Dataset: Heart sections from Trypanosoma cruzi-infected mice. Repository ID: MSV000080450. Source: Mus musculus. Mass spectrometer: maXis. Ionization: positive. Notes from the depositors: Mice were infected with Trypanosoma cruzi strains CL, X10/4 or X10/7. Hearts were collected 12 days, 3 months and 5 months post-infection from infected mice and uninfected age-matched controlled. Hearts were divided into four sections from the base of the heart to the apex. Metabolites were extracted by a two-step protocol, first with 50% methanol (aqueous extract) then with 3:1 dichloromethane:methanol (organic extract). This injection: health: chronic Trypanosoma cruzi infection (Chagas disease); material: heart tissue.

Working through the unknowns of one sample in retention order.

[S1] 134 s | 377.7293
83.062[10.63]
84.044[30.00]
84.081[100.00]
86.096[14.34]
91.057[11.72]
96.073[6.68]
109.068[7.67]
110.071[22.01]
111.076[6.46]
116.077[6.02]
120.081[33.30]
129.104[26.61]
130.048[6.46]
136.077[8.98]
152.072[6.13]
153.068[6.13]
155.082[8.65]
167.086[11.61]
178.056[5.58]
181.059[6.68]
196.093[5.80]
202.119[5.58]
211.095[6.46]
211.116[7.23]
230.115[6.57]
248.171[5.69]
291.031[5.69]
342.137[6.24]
By mass alone: 136.077 C8H10NO+, 120.081 C8H10N+, 86.096 C5H12N+, 84.081 C5H10N+, 83.062 C4H7N2+. Often a marker: 120.081 (phenylalanine immonium), 84.081 (lysine or pipecolate immonium); isomers are possible.

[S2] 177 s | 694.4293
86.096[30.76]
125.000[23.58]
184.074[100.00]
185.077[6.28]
By mass alone: 86.096 C5H12N+. Formula candidates: C39H61NNaO8+, score 0.10.

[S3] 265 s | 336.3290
79.055[6.88] <C6H7+>
81.070[100.00] <C6H9+>
83.088[23.94]
95.083[33.11]
108.084[8.20]
109.102[11.80] <C8H13+>
111.082[12.46]
111.122[15.41]
137.103[14.76]
143.000[8.85]
184.089[9.18]
220.867[8.53]
292.299[5.25] <C20H38N+ (loss of C2H4O)>
319.173[9.51]
320.294[14.76] <C21H38NO+ (loss of CH4)>
Ion formula C22H42NO+; adduct and structure open. This scan alone may not settle the call.

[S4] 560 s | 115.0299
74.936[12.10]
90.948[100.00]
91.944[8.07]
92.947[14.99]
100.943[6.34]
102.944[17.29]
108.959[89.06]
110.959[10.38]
Likely inorganic or metal-containing ion.
